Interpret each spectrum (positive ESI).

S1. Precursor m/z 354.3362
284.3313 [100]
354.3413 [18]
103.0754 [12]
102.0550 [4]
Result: Likely formula C22H43NO2 ([M+H]+, ion C22H44NO2+). Estimated probability 0.73. Retention 2496 s.

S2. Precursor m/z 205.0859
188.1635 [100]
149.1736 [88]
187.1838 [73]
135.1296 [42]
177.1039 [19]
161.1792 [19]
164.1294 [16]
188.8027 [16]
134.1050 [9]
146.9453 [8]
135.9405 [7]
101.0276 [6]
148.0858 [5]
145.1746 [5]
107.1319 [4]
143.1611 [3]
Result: Tentative composition C12H13O3+. This scan alone may not settle the call. Some main peaks are unassigned, so the spectrum may be mixed. Retention 2477 s.

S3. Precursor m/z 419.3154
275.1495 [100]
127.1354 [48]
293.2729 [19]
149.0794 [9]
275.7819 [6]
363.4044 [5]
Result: The ion is C26H43O4+. This scan alone may not settle the call. Some main peaks are unassigned, so the spectrum may be mixed. Retention 2475 s.

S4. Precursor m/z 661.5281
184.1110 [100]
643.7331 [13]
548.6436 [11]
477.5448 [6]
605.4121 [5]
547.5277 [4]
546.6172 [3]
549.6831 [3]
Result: Probably SM 31:1;O2, C36H73N2O6P, as [M+H]+. This scan alone may not settle the call. Estimated probability 0.78. Retention 2519 s.

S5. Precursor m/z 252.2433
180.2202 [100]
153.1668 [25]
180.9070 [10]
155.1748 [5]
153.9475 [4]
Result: The ion is C15H30N3+. This scan alone may not settle the call. Some main peaks are unassigned, so the spectrum may be mixed. Retention 2511 s.

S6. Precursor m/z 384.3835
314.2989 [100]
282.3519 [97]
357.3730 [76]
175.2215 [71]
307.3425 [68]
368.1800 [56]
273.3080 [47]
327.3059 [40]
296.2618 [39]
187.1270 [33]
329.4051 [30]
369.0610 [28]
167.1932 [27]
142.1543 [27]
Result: Precursor loses HCN to 357.3730. The ion is C24H50NO2+. Some main peaks are unassigned, so the spectrum may be mixed. Retention 2510 s.

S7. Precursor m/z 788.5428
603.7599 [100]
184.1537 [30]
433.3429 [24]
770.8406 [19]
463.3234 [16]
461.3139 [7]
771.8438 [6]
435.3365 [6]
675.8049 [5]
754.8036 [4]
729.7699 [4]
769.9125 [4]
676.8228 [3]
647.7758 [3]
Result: Tentative composition C42H79NO10P+. Some main peaks are unassigned, so the spectrum may be mixed. Retention 2493 s.

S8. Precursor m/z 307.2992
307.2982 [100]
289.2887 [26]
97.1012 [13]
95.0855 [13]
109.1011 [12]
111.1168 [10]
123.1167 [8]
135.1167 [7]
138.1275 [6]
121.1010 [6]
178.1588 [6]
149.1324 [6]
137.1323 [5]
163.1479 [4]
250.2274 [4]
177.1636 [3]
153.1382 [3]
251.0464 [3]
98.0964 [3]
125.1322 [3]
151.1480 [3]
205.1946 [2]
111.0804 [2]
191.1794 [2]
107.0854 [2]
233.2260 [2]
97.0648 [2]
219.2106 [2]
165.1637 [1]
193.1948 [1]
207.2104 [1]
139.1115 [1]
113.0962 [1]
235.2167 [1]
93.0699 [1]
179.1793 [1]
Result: Precursor loses H2O to 289.2887. The ion is C21H39O+. Estimated probability 1.00. Retention 2519 s.

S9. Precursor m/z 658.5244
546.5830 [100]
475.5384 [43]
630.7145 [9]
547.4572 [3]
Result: Reads as inorganic or metal-containing ion. This scan alone may not settle the call. Estimated probability 0.77. Retention 2517 s.

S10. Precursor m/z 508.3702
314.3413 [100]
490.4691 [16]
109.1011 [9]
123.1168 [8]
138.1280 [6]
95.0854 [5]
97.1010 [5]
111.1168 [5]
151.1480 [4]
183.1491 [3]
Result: By mass alone: 138.1280 C9H16N+, 123.1168 C9H15+, 109.1011 C8H13+. Retention 2514 s.

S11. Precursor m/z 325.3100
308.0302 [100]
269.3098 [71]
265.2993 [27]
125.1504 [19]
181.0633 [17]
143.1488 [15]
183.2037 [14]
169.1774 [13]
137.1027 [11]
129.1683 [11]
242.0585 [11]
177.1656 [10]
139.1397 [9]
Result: The ion is C21H41O2+. This scan alone may not settle the call. Some main peaks are unassigned, so the spectrum may be mixed. Retention 2512 s.

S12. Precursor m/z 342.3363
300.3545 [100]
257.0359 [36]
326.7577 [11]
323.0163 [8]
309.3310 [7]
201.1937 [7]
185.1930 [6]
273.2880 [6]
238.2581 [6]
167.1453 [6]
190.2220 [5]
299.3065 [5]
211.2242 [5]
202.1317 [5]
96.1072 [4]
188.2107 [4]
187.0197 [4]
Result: Tentative composition C21H44NO2+. This scan alone may not settle the call. Some main peaks are unassigned, so the spectrum may be mixed. Retention 2503 s.

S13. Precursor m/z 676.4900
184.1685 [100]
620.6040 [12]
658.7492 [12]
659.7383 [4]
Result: Likely formula C36H70NO8P ([M+H]+, ion C36H71NO8P+). This scan alone may not settle the call. Estimated probability 0.87. Retention 2467 s.

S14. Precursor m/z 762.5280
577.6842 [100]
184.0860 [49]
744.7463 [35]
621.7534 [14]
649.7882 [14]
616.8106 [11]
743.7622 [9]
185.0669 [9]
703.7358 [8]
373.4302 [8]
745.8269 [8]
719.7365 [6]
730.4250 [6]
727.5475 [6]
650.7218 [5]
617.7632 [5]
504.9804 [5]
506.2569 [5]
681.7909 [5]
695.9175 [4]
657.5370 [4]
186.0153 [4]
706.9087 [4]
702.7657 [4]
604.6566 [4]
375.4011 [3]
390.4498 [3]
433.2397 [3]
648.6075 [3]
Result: Tentative composition C40H77NO10P+. This scan alone may not settle the call. Some main peaks are unassigned, so the spectrum may be mixed. Retention 2513 s.

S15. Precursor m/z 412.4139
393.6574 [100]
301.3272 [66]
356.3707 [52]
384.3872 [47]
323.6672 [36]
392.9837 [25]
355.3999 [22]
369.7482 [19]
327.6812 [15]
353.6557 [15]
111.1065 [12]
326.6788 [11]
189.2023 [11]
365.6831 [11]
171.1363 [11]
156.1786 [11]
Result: Tentative composition C26H54NO2+. Some main peaks are unassigned, so the spectrum may be mixed. Retention 2506 s.

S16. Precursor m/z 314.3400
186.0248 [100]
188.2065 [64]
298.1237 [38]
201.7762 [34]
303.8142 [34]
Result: Tentative composition C20H44NO+. This scan alone may not settle the call. Some main peaks are unassigned, so the spectrum may be mixed. Retention 2471 s.

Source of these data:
Organism or sample type: Homo sapiens
MS platform: LTQ Orbitrap Velos
Preparation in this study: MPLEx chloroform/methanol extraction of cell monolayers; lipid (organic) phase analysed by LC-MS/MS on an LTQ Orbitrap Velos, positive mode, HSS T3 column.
Sample: time: 48 h; material: primary human airway epithelial cells; method: lipidomics LC-MS/MS positive mode, HSS T3 column, LTQ Orbitrap Velos; treatment: mock infection
Dataset: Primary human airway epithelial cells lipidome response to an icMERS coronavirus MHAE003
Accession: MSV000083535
